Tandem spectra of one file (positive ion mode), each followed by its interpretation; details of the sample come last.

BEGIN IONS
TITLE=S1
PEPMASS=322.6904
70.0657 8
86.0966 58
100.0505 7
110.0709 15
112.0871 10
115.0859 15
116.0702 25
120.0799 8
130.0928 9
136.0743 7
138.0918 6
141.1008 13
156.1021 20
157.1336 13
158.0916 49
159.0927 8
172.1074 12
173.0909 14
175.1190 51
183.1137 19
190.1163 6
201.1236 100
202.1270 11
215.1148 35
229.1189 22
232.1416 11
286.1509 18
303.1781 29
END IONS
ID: Small ions: 116.0702 C5H10NO2+, 115.0859 C5H11N2O+, 110.0709 C5H8N3+, 100.0505 C3H6N3O+, 86.0966 C5H12N+. Possible markers: 110.0709 (histidine immonium), 86.0966 (leucine or isoleucine immonium). Elutes at 158 s.

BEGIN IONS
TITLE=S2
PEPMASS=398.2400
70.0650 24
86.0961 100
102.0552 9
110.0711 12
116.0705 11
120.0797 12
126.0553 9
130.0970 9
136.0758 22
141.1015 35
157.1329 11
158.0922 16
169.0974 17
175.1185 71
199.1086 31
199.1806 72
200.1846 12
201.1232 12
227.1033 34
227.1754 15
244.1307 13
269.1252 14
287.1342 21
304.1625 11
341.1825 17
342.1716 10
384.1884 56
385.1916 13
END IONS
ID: Tentative composition C18H32N5O5+. The call may need more than this one scan. Estimated probability 0.65. Elutes at 161 s.
Peak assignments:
- 341.1825: C15H25N4O5+
- 287.1342: C11H19N4O5+
- 269.1252: C13H19NO5+•
- 227.1754: C12H23N2O2+
- 201.1232: C9H17N2O3+
- 199.1806: C11H23N2O+
- 175.1185: C6H15N4O2+
- 169.0974: C8H13N2O2+
- 158.0922: C6H12N3O2+
- 157.1329: C8H17N2O+
- 141.1015: C7H13N2O+
- 136.0758: C8H10NO+
- 130.0970: C5H12N3O+
- 126.0553: C6H8NO2+
- 116.0705: C5H10NO2+
- 110.0711: C5H8N3+
- 102.0552: C4H8NO2+
- 86.0961: C5H12N+
- 70.0650: C4H8N+

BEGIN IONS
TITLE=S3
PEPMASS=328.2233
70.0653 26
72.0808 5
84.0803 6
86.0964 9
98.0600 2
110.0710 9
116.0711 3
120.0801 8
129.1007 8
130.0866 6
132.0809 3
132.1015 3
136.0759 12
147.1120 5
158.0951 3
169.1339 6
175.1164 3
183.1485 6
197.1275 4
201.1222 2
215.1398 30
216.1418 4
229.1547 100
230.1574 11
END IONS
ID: Tentatively CCC(C)C(NC(=O)C1CCCN1C(=O)C(N)C(C)C)C(=O)O or a related isomer (C16H29N3O4, [M+H]+). Estimated probability 0.52. Elutes at 157 s.
Structure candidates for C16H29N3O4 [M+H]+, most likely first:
- CCC(C)C(NC(=O)C1CCCN1C(=O)C(N)C(C)C)C(=O)O, p=32%
- Diprotin B, CC(C)CC(NC(=O)C1CCCN1C(=O)C(N)C(C)C)C(=O)O, p=21%
- Ile-Pro-Val, CCC(C)C(N)C(=O)N1CCCC1C(=O)NC(C(=O)O)C(C)C, p=4%
- something else, p=43%
Peak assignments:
- 229.1547: C11H21N2O3+
- 197.1275: C10H17N2O2+
- 183.1485: C10H19N2O+
- 169.1339: C9H17N2O+
- 136.0759: C8H10NO+
- 130.0866: C6H12NO2+
- 110.0710: C5H8N3+
- 86.0964: C5H12N+
- 84.0803: C5H10N+
- 72.0808: C4H10N+
- 70.0653: C4H8N+

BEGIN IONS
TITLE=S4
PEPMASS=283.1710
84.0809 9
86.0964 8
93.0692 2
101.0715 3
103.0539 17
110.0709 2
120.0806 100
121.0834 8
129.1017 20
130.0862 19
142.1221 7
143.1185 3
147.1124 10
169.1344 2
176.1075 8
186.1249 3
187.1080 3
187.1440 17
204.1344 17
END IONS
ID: Not annotated. Elutes at 164 s.

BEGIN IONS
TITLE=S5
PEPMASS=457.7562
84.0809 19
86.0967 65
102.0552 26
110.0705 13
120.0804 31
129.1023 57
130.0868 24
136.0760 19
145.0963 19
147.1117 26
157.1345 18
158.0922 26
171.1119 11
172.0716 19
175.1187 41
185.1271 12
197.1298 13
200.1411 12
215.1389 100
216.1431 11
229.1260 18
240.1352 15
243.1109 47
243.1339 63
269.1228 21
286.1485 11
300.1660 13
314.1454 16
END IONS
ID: Small ions: 158.0922 C6H12N3O2+, 145.0963 C6H13N2O2+, 136.0760 C8H10NO+, 110.0705 C5H8N3+, 102.0552 C4H8NO2+, 86.0967 C5H12N+, 84.0809 C5H10N+. Possible markers: 136.0760 (tyrosine immonium), 86.0967 (leucine or isoleucine immonium), 84.0809 (lysine or pipecolate immonium). Elutes at 165 s.

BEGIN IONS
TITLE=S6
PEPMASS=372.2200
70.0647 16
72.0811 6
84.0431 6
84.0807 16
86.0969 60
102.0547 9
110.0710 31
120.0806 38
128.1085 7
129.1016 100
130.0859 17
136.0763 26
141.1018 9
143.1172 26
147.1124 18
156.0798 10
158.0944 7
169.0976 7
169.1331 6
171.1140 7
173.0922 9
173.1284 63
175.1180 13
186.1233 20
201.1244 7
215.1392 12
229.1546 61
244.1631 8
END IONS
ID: Small ions: 173.1284 C8H17N2O2+, 173.0922 C7H13N2O3+, 169.1331 C9H17N2O+, 156.0798 C11H10N+, 141.1018 C7H13N2O+, 130.0859 C6H12NO2+, 110.0710 C5H8N3+, 102.0547 C4H8NO2+, 84.0807 C5H10N+, 72.0811 C4H10N+, 70.0647 C4H8N+. Possible markers: 110.0710 (histidine immonium), 84.0807 (lysine or pipecolate immonium), 70.0647 (proline immonium). Elutes at 167 s.

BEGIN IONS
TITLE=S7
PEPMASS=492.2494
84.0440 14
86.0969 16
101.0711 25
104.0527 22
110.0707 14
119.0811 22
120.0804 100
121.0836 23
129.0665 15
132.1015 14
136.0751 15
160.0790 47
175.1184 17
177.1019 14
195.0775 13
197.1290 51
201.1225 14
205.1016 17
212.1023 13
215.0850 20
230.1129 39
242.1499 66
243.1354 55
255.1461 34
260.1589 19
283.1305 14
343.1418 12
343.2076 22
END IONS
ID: C20H38N5O7S+; most likely C20H37N5O7S as [M+H]+. No structure assigned. Estimated probability 0.71. Elutes at 156 s.
Structure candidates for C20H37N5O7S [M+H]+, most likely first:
- CSCCC(N)C(=O)NC(C(=O)NC(CCC(N)=O)C(=O)NC(CC(C)C)C(=O)O)C(C)O (in silico), p=8%
- CCC(C)C(NC(=O)C(CCC(N)=O)NC(=O)C(NC(=O)C(N)CCSC)C(C)O)C(=O)O (in silico), p=4%
- something else, p=88%
Peak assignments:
- 343.1418: C14H23N4O4S+
- 255.1461: C13H21NO4+•
- 243.1354: C14H17N3O+•
- 242.1499: C11H20N3O3+
- 230.1129: C9H16N3O4+
- 212.1023: C9H14N3O3+
- 205.1016: C16H13+
- 201.1225: C9H17N2O3+
- 197.1290: C10H17N2O2+
- 177.1019: C10H13N2O+
- 175.1184: C6H15N4O2+
- 160.0790: C7H14NOS+
- 136.0751: C8H10NO+
- 132.1015: C6H14NO2+
- 129.0665: C5H9N2O2+
- 119.0811: C4H11N2O2+
- 110.0707: C5H8N3+
- 104.0527: C4H10NS+
- 101.0711: C4H9N2O+
- 86.0969: C5H12N+
- 84.0440: C4H6NO+

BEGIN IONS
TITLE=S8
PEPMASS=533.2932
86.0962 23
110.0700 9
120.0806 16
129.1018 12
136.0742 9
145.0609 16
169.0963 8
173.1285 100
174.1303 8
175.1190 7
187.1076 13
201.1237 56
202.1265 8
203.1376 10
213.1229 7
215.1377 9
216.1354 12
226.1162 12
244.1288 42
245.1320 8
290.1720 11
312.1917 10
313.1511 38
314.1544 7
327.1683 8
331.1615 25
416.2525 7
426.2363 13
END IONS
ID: C22H41N6O9+; most likely C22H40N6O9 as [M+H]+. No structure assigned. Estimated probability 0.75. Elutes at 166 s.
Peak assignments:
- 331.1615: C13H23N4O6+
- 312.1917: C15H26N3O4+
- 244.1288: C10H18N3O4+
- 215.1377: C10H19N2O3+
- 213.1229: C10H17N2O3+
- 201.1237: C9H17N2O3+
- 187.1076: C8H15N2O3+
- 175.1190: C6H15N4O2+
- 173.1285: C8H17N2O2+
- 169.0963: C8H13N2O2+
- 145.0609: C5H9N2O3+
- 86.0962: C5H12N+

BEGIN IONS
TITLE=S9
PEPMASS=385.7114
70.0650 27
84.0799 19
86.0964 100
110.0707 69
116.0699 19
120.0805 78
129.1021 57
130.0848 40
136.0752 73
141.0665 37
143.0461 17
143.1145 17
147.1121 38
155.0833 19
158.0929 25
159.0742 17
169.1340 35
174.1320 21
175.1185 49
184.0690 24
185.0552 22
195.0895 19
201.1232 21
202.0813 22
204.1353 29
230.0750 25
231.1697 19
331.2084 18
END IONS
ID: Small ions: 136.0752 C8H10NO+, 116.0699 C5H10NO2+, 110.0707 C5H8N3+, 86.0964 C5H12N+, 70.0650 C4H8N+. Possible markers: 136.0752 (tyrosine immonium), 110.0707 (histidine immonium), 86.0964 (leucine or isoleucine immonium). Elutes at 155 s.

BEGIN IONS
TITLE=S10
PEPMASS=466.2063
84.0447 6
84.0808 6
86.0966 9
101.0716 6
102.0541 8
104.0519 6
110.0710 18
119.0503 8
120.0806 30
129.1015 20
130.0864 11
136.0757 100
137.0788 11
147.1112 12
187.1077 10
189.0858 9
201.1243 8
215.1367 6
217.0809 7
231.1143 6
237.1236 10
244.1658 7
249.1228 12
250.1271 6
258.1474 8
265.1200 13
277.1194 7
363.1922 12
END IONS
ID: Tentative formulas, best first: C22H29N5NaO5+, score 0.13. Small ions: 136.0757 C8H10NO+, 130.0864 C6H12NO2+, 110.0710 C5H8N3+, 102.0541 C4H8NO2+, 86.0966 C5H12N+, 84.0808 C5H10N+, 84.0447 C4H6NO+. Possible markers: 136.0757 (tyrosine immonium), 110.0710 (histidine immonium). Elutes at 156 s.

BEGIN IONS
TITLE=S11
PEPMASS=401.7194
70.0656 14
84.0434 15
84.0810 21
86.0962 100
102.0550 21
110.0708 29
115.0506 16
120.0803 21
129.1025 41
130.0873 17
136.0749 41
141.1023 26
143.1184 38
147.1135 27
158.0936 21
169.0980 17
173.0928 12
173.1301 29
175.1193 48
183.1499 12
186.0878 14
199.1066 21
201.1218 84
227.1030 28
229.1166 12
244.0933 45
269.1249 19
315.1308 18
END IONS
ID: Small ions: 141.1023 C7H13N2O+, 115.0506 C4H7N2O2+, 110.0708 C5H8N3+, 102.0550 C4H8NO2+, 86.0962 C5H12N+, 84.0810 C5H10N+, 70.0656 C4H8N+. Possible markers: 110.0708 (histidine immonium), 86.0962 (leucine or isoleucine immonium), 84.0810 (lysine or pipecolate immonium). Elutes at 161 s.

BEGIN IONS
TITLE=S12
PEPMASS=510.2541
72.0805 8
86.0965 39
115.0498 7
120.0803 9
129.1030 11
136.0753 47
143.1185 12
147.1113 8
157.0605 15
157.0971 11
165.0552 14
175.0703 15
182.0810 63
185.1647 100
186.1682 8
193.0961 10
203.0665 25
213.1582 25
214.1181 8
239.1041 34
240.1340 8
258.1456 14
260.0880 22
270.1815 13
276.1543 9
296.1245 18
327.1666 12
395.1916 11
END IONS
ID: C21H37N5NaO8+; most likely C21H37N5O8 as [M+Na]+. No structure assigned. Another ion of the same compound would help confirm this. Estimated probability 0.75. Elutes at 160 s.
Peak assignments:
- 395.1916: C18H27N4O6+
- 276.1543: C11H22N3O5+
- 258.1456: C14H21NNaO2+
- 240.1340: C11H18N3O3+
- 239.1041: C14H16NaO2+
- 214.1181: C9H16N3O3+
- 193.0961: C10H13N2O2+
- 185.1647: C10H21N2O+
- 182.0810: C9H12NO3+
- 175.0703: C6H11N2O4+
- 165.0552: C9H9O3+
- 157.0971: C7H13N2O2+
- 157.0605: C6H9N2O3+
- 143.1185: C7H15N2O+
- 136.0753: C8H10NO+
- 115.0498: C4H7N2O2+
- 86.0965: C5H12N+
- 72.0805: C4H10N+

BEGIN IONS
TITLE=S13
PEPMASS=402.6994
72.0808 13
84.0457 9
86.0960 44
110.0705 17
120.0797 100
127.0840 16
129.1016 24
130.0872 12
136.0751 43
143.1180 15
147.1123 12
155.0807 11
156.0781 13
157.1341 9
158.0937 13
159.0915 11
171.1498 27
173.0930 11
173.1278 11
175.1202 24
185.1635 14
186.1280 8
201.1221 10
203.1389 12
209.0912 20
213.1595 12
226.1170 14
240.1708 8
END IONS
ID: Small ions: 159.0915 C10H11N2+, 143.1180 C7H15N2O+, 136.0751 C8H10NO+, 110.0705 C5H8N3+, 86.0960 C5H12N+, 72.0808 C4H10N+. Possible markers: 136.0751 (tyrosine immonium), 110.0705 (histidine immonium), 86.0960 (leucine or isoleucine immonium). Elutes at 165 s.

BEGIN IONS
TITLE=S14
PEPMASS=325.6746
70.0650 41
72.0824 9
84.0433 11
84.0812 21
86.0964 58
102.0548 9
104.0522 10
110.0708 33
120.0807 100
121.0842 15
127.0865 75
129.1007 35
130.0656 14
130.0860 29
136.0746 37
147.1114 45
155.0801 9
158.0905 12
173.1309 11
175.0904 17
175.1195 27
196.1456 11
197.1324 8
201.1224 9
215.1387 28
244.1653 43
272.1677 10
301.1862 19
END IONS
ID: Small ions: 110.0708 C5H8N3+, 102.0548 C4H8NO2+, 86.0964 C5H12N+, 84.0812 C5H10N+, 70.0650 C4H8N+. Possible markers: 110.0708 (histidine immonium), 86.0964 (leucine or isoleucine immonium), 84.0812 (lysine or pipecolate immonium). Elutes at 168 s.

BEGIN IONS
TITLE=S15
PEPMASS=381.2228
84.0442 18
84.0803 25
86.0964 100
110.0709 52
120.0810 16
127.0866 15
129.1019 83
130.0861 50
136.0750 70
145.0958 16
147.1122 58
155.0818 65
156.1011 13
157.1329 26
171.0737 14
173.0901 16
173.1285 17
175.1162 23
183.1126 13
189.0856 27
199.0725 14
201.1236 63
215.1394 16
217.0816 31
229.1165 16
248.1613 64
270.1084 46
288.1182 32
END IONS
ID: Small ions: 173.1285 C8H17N2O2+, 157.1329 C8H17N2O+, 130.0861 C6H12NO2+, 127.0866 C6H11N2O+, 110.0709 C5H8N3+, 86.0964 C5H12N+, 84.0803 C5H10N+, 84.0442 C4H6NO+. Possible markers: 110.0709 (histidine immonium), 86.0964 (leucine or isoleucine immonium), 84.0803 (lysine or pipecolate immonium). Elutes at 153 s.

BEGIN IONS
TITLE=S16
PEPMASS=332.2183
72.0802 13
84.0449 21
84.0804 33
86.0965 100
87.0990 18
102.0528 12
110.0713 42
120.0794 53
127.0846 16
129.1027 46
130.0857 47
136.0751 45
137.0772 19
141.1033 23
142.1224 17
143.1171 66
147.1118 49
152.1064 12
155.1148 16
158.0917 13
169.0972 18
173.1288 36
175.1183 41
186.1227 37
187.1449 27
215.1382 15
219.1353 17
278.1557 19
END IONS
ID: C15H30N3O5+; most likely C15H29N3O5 as [M+H]+. No structure assigned. Estimated probability 0.72. Elutes at 163 s.
Structure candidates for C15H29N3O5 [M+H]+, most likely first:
- Leu-Thr-Val, CC(C)CC(N)C(=O)NC(C(=O)NC(C(=O)O)C(C)C)C(C)O, p=8%
- Ser-Ile-Ile, CCC(C)C(NC(=O)C(NC(=O)C(N)CO)C(C)CC)C(=O)O, p=6%
- CCC(C)C(NC(=O)C(C)O)C(=O)NC(CCCCN)C(=O)O (in silico), p=6%
- Ile-Ser-Ile, CCC(C)C(N)C(=O)NC(CO)C(=O)NC(C(=O)O)C(C)CC, p=6%
- something else, p=74%
Peak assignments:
- 219.1353: C12H17N3O+•
- 215.1382: C10H19N2O3+
- 186.1227: C8H16N3O2+
- 173.1288: C8H17N2O2+
- 169.0972: C8H13N2O2+
- 158.0917: C6H12N3O2+
- 152.1064: C9H14NO+
- 143.1171: C7H15N2O+
- 142.1224: C8H16NO+
- 136.0751: C8H10NO+
- 130.0857: C6H12NO2+
- 110.0713: C5H8N3+
- 86.0965: C5H12N+
- 84.0804: C5H10N+
- 84.0449: C4H6NO+
- 72.0802: C4H10N+

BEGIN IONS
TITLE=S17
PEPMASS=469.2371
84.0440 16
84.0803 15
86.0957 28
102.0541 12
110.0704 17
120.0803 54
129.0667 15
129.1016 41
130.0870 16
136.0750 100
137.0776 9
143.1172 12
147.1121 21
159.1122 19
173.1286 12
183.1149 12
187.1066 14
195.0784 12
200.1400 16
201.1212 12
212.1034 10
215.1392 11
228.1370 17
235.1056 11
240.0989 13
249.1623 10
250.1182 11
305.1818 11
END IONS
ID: Small ions: 173.1286 C8H17N2O2+, 159.1122 C7H15N2O2+, 86.0957 C5H12N+, 84.0803 C5H10N+, 84.0440 C4H6NO+. Possible markers: 86.0957 (leucine or isoleucine immonium), 84.0440 (glutamate or glutamine fragment). Elutes at 167 s.

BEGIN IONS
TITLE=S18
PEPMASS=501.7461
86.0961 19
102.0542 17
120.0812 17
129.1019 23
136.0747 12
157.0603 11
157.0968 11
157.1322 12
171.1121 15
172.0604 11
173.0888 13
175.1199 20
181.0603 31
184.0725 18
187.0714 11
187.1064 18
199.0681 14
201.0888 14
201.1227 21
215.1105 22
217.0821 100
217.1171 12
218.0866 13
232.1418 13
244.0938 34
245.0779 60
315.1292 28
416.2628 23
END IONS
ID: Small ions: 157.0968 C7H13N2O2+, 157.0603 C6H9N2O3+, 102.0542 C4H8NO2+, 86.0961 C5H12N+. Elutes at 158 s.

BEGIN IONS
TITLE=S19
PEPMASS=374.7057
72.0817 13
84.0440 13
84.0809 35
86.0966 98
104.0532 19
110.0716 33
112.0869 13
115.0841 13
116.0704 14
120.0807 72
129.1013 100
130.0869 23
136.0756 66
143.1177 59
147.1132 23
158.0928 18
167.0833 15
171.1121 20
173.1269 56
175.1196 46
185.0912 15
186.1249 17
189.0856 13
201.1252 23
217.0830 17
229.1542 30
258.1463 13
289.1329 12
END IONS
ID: Small ions: 143.1177 C7H15N2O+, 136.0756 C8H10NO+, 116.0704 C5H10NO2+, 112.0869 C5H10N3+, 86.0966 C5H12N+, 84.0809 C5H10N+, 84.0440 C4H6NO+. Possible markers: 136.0756 (tyrosine immonium), 86.0966 (leucine or isoleucine immonium), 84.0809 (lysine or pipecolate immonium). Elutes at 166 s.

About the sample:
Sample origin: Mus musculus
Mass spectrometer: impact
Preparation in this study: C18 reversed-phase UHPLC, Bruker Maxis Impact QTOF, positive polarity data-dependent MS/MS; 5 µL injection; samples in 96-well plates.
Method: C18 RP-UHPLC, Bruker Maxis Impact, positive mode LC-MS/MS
